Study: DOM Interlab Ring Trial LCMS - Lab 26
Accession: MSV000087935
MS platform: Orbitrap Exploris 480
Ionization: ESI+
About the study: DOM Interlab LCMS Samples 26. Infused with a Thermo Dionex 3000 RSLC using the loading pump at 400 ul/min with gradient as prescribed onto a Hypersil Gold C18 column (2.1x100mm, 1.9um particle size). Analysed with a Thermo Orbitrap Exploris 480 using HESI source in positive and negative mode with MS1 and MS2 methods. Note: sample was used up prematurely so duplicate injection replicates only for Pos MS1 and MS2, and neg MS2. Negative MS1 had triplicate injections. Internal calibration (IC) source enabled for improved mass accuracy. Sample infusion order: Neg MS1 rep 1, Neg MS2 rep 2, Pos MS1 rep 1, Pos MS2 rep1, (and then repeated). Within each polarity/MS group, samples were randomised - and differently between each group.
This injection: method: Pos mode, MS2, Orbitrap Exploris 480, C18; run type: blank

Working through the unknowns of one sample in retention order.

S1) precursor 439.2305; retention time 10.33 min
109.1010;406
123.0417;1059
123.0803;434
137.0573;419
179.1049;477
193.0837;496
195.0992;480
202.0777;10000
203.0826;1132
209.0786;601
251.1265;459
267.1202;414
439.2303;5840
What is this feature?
Best ion formula, uncertain: C21H36NaO8+. Estimated probability 0.75.
Assigned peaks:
109.1010 C8H13+
123.0417 C5H8NaO2+
137.0573 C6H10NaO2+
179.1049 C9H16NaO2+
193.0837 C9H14NaO3+
195.0992 C9H16NaO3+
209.0786 C9H14NaO4+
267.1202 C12H20NaO5+
439.2303 C21H36NaO8+ precursor

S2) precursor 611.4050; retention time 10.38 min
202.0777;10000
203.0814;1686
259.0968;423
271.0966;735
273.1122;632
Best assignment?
Tentative formulas, best first: C36H55N2O6+ 0.14. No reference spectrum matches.

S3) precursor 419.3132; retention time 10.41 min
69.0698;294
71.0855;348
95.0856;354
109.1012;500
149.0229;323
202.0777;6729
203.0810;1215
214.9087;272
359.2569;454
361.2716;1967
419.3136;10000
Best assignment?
By mass alone: 109.1012 C8H13+, 95.0856 C7H11+, 71.0855 C5H11+. Formula: undetermined. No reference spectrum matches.

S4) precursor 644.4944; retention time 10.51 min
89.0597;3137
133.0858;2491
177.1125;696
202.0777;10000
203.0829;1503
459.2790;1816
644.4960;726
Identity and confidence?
Composition C32H70NO11+; not identified further.

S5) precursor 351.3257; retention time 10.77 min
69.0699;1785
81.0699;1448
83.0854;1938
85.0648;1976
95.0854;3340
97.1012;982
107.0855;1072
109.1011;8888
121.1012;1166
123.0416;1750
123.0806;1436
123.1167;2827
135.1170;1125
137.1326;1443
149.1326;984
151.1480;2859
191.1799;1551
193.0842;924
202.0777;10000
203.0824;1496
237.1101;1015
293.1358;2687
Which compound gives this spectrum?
Best ion formula, uncertain: C23H43O2+. Estimated probability 0.67.
Assigned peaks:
69.0699 C5H9+
81.0699 C6H9+
83.0854 C6H11+
85.0648 C5H9O+
95.0854 C7H11+
97.1012 C7H13+
107.0855 C8H11+
109.1011 C8H13+
121.1012 C9H13+
123.1167 C9H15+
135.1170 C10H15+
137.1326 C10H17+
149.1326 C11H17+
151.1480 C11H19+
191.1799 C14H23+

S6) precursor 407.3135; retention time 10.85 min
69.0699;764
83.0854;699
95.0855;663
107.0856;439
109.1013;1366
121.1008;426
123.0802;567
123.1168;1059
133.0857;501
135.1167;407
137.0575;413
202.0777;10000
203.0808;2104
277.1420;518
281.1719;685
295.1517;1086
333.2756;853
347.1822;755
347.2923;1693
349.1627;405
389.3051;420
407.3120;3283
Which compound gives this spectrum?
Precursor loses C2H4O2 to 347.2923. By mass alone: 133.0857 C6H13O3+, 123.1168 C9H15+, 109.1013 C8H13+, 95.0855 C7H11+, 83.0854 C6H11+, 69.0699 C5H9+. Tentative formulas, best first: C23H44NaO4+ 0.15. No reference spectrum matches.

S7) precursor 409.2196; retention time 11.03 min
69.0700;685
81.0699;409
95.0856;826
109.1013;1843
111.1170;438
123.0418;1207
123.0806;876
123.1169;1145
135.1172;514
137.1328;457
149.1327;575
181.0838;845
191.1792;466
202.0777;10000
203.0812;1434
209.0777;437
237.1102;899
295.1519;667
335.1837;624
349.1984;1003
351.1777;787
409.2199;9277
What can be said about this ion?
C20H34NaO7+; most likely C20H34O7 as [M+Na]+. No structure assigned.

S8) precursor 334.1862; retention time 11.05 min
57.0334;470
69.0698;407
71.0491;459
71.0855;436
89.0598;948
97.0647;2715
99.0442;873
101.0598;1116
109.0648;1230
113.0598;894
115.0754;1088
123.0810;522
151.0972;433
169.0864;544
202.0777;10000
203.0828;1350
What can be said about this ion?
Best ion formula, uncertain: C15H28NO7+. This ion alone may not settle the call.

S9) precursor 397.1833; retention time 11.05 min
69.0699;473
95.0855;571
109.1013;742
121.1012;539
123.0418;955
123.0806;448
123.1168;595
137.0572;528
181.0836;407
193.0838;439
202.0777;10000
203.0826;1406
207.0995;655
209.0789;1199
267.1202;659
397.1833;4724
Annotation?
Best ion formula, uncertain: C18H30NaO8+. Estimated probability 0.75.
Assigned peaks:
69.0699 C5H9+
95.0855 C7H11+
109.1013 C8H13+
121.1012 C9H13+
123.0418 C5H8NaO2+
123.1168 C9H15+
137.0572 C6H10NaO2+
181.0836 C8H14NaO3+
193.0838 C9H14NaO3+
207.0995 C10H16NaO3+
209.0789 C9H14NaO4+
267.1202 C12H20NaO5+
397.1833 C18H30NaO8+ precursor

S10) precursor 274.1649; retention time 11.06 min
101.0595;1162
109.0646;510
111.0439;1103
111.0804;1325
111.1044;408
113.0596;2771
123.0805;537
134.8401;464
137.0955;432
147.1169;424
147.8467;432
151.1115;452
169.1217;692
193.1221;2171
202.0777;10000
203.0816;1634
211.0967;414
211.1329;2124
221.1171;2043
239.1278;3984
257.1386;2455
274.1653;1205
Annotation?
C13H24NO5+; most likely C13H20O5 as [M+NH4]+. No structure assigned. Estimated probability 0.89.
Assigned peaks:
101.0595 C5H9O2+
109.0646 C7H9O+
111.0439 C6H7O2+
111.0804 C7H11O+
113.0596 C6H9O2+
137.0955 C9H13O+
147.1169 C11H15+
151.1115 C10H15O+
169.1217 C10H17O2+
193.1221 C12H17O2+ loss of CH7NO3
211.0967 C11H15O4+ loss of C2H9NO
211.1329 C12H19O3+ loss of CH5NO2
221.1171 C13H17O3+ loss of 2 H2O + NH3
239.1278 C13H19O4+ loss of H2O + NH3
257.1386 C13H21O5+ loss of NH3
274.1653 C13H24NO5+ precursor

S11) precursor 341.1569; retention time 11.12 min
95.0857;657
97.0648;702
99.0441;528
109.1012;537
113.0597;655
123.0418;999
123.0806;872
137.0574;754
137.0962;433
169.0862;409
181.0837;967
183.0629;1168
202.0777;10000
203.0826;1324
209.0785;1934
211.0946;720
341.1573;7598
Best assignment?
Best ion formula, uncertain: C15H26NaO7+. This spectrum alone may not be enough to confirm it.

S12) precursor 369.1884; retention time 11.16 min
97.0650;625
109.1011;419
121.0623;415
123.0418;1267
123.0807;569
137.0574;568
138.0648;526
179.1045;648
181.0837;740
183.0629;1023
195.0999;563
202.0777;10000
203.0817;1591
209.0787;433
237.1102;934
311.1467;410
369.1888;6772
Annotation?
Best ion formula, uncertain: C17H30NaO7+.

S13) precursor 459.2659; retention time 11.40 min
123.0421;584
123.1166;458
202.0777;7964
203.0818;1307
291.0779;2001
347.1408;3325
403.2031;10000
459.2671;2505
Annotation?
Best ion formula, uncertain: C27H40O4P+. Estimated probability 0.54.
Assigned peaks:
123.1166 C9H15+
291.0779 C15H16O4P+
347.1408 C19H24O4P+
403.2031 C23H32O4P+ loss of C4H8
459.2671 C27H40O4P+ precursor

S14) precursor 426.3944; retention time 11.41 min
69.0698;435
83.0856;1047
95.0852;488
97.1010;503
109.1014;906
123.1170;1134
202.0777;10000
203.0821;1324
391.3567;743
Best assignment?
Best ion formula, uncertain: C26H52NO3+.

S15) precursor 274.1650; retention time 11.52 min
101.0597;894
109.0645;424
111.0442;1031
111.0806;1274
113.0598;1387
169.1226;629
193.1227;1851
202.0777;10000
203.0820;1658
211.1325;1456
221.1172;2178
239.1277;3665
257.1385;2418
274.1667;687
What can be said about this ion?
C13H24NO5+; most likely C13H20O5 as [M+NH4]+. No structure assigned. Estimated probability 0.89.
Assigned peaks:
101.0597 C5H9O2+
109.0645 C7H9O+
111.0442 C6H7O2+
111.0806 C7H11O+
113.0598 C6H9O2+
169.1226 C10H17O2+
193.1227 C12H17O2+ loss of CH7NO3
211.1325 C12H19O3+ loss of CH5NO2
221.1172 C13H17O3+ loss of 2 H2O + NH3
239.1277 C13H19O4+ loss of H2O + NH3
257.1385 C13H21O5+ loss of NH3
274.1667 C13H24NO5+ precursor
